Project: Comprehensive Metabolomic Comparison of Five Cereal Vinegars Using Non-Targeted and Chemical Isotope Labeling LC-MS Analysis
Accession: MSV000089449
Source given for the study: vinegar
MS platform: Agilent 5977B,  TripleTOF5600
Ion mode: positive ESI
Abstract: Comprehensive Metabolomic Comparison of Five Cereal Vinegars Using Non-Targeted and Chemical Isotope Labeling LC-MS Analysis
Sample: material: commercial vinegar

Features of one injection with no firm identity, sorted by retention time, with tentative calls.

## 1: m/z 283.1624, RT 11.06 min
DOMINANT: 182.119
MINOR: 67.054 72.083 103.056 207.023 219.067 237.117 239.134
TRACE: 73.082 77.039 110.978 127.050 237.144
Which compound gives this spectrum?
By mass alone: 77.039 C6H5+, 67.054 C5H7+. Formula: undetermined. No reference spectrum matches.

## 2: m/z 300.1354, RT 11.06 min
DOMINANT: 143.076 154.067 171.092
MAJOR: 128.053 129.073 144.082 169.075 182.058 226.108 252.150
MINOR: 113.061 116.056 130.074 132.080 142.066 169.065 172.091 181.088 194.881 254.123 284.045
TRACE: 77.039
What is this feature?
Precursor loses C5H7NO3 to 171.092. By mass alone: 142.066 C10H8N+, 113.061 C6H9O2+, 77.039 C6H5+. Formula: undetermined. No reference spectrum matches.

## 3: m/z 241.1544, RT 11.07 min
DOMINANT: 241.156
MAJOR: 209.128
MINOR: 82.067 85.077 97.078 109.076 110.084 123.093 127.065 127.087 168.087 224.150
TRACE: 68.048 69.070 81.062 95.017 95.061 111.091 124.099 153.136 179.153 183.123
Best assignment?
Best ion formula, uncertain: C12H21N2O3+. The call may need more than this one scan.

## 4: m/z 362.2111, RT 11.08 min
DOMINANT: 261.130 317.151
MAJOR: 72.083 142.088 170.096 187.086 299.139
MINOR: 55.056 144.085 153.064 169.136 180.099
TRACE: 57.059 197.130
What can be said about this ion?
Ion C16H32N3O4S+, likely [M+H]+ of C16H31N3O4S; structure open. A better scan would help confirm this. (p = 0.78).
Fragment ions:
317.151 = C14H25N2O4S+
261.130 = C14H19N3S+•
187.086 = C11H11N2O+
180.099 = C5H14N3O4+
170.096 = C12H12N+
144.085 = C7H14NS+

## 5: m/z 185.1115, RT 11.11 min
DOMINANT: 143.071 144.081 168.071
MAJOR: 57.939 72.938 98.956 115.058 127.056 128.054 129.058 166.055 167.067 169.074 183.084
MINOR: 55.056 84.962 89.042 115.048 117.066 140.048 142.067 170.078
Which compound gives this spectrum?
Formula: undetermined. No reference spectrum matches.

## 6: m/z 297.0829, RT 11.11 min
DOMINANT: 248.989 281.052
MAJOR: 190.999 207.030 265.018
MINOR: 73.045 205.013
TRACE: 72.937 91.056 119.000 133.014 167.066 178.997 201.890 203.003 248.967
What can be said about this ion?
Likely siloxane background ion. (p = 0.95)

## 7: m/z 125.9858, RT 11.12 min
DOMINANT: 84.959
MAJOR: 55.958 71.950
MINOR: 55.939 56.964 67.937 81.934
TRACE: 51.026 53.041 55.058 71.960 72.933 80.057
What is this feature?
Likely inorganic or metal-containing ion. (p = 0.80)

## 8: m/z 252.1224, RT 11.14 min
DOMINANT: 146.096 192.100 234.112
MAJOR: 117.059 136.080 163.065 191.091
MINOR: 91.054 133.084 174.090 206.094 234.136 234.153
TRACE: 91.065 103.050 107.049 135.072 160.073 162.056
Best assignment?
Ion C13H18NO4+, likely [M+H]+ of C13H17NO4; structure open.

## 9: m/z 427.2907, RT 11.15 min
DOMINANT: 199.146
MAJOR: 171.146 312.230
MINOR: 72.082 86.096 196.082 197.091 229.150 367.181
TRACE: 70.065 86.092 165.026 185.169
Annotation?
The ion is C21H39N4O5+. A better scan would help confirm this.

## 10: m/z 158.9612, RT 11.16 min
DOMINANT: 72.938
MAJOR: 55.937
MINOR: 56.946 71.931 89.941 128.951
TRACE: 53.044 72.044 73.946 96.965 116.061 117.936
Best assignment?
Likely inorganic or metal-containing ion. (p = 0.80)

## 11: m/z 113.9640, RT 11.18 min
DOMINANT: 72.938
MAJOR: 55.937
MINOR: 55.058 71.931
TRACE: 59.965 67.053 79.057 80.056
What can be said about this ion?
Likely inorganic or metal-containing ion. (p = 0.80)

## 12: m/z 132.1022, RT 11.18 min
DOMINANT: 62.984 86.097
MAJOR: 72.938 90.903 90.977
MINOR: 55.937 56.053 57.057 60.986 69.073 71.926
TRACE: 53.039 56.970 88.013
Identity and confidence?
The ion is C6H14NO2+. Much of the strong signal is not assigned to this ion.

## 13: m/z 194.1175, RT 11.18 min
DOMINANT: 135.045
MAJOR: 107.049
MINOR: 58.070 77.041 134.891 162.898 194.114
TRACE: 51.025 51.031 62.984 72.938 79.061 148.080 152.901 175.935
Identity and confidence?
Best ion formula, uncertain: C11H16NO2+. This ion alone may not settle the call. (p = 0.73).
Fragment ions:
135.045 = C8H7O2+
107.049 = C7H7O+

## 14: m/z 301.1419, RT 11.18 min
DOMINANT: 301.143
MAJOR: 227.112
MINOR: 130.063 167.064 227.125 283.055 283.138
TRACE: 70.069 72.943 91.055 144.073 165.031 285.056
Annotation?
Best ion formula, uncertain: C16H22NaO4+. This ion alone may not settle the call.

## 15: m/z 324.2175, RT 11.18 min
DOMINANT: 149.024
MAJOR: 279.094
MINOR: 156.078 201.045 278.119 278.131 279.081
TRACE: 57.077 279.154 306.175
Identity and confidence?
Ion C18H30NO4+, likely [M+NH4]+ of C18H26O4; structure open.

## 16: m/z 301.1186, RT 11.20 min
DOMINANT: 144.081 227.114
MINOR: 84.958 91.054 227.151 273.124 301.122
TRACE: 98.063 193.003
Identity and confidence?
Best ion formula, uncertain: C16H17N2O4+. (p = 0.52).
Fragment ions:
301.122 = C16H17N2O4+ (precursor)
273.124 = C15H17N2O3+
144.081 = C10H10N+
91.054 = C7H7+

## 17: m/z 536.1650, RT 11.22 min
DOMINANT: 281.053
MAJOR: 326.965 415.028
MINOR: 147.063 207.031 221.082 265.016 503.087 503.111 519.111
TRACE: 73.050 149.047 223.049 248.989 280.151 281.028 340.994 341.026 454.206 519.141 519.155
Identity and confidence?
Likely siloxane background ion. (p = 0.95)

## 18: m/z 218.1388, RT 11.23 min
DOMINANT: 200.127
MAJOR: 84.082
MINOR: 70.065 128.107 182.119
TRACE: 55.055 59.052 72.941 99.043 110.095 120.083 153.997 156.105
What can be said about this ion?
Best ion formula, uncertain: C10H20NO4+. The call may need more than this one scan. (p = 0.77).
Fragment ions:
200.127 = C10H18NO3+
128.107 = C7H14NO+
70.065 = C4H8N+

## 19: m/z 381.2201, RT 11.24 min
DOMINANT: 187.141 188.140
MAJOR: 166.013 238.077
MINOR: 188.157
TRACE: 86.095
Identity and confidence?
Tentatively Thr-Ile-Phe, CCC(C)C(NC(=O)C(N)C(C)O)C(=O)NC(Cc1ccccc1)C(=O)O or a related isomer (C19H29N3O5, [M+H]+). What was isolated is the M+1 isotope of that ion. (p = 0.52)

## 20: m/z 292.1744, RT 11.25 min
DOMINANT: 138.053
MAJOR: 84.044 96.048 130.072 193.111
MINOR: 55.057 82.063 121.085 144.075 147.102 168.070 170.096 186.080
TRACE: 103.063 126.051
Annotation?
Ion C13H26NO6+, likely [M+H]+ of C13H25NO6; structure open. Likely class: Organooxygen compounds. (p = 0.79).
Structure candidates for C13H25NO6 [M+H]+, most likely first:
CCCC(C)OC1OC(CO)C(O)C(O)C1NC(C)=O 17%
CCCCCOC1OC(CO)C(O)C(O)C1NC(C)=O 15%
CC(=O)NC1C(OCC(C)(C)C)OC(CO)C(O)C1O 12%
CCC(C)(C)OC1OC(CO)C(O)C(O)C1NC(C)=O 12%
CC(=O)NC1C(OCCC(C)C)OC(CO)C(O)C1O 7%
none of these 37%
Fragment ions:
193.111 = C11H15NO2+•
147.102 = C7H15O3+
84.044 = C4H6NO+

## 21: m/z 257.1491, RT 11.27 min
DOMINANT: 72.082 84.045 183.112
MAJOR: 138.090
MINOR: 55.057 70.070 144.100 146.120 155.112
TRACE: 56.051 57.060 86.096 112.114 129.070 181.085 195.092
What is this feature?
Best ion formula, uncertain: C12H21N2O4+. The call may need more than this one scan.

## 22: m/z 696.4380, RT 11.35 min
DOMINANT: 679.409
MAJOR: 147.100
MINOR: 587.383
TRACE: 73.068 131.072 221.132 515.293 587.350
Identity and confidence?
Candidate ion formulas, none certain: C43H58N3O5+ (84% of fragment height). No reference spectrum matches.
